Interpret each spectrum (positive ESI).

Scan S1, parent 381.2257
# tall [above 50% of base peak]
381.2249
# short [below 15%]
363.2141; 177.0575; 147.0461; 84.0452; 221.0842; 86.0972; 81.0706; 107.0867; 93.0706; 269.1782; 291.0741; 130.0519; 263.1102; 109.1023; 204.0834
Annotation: Losses from the precursor: H2O to 363.2141. Low-mass fragments fit 93.0706 C7H9+, 86.0972 C5H12N+, 84.0452 C4H6NO+, 81.0706 C6H9+. Possible markers: 86.0972 (leucine or isoleucine immonium), 84.0452 (glutamate or glutamine fragment). RT = 3.6 min

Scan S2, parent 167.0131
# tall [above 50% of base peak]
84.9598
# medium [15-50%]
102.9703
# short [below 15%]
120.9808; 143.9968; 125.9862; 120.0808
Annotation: Likely inorganic or metal-containing ion. RT = 3.6 min

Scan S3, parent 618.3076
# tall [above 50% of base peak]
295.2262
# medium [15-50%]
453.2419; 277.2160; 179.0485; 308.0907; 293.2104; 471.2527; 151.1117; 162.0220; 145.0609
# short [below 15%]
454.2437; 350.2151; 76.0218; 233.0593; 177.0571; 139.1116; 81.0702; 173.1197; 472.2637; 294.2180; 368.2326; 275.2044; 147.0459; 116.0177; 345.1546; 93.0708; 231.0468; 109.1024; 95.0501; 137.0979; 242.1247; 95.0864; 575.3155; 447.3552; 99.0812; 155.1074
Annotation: Best ion formula, uncertain: C28H48N3O10S+. This scan alone may not settle the call. RT = 3.6 min.
Peaks:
- m/z 76.0218 C2H6NS+
- m/z 81.0702 C6H9+
- m/z 93.0708 C7H9+
- m/z 95.0501 C6H7O+
- m/z 95.0864 C7H11+
- m/z 139.1116 C9H15O+
- m/z 145.0609 C5H9N2O3+
- m/z 151.1117 C10H15O+
- m/z 162.0220 C5H8NO3S+
- m/z 242.1247 C8H20NO7+
- m/z 275.2044 C15H31O2S+
- m/z 277.2160 C18H29O2+
- m/z 293.2104 C18H29O3+
- m/z 294.2180 C16H28N3O2+
- m/z 295.2262 C18H31O3+
- m/z 345.1546 C16H25O8+
- m/z 350.2151 C20H32NO2S+
- m/z 471.2527 C23H39N2O6S+

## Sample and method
Organism: Zea mays
Acquired on: Q-Exactive
Preparation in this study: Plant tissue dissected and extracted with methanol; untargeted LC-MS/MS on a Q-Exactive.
Material: corn plant tissue
Treatment: untreated control
Extract: methanol
Dataset: Corn-Bacillus Interaction V
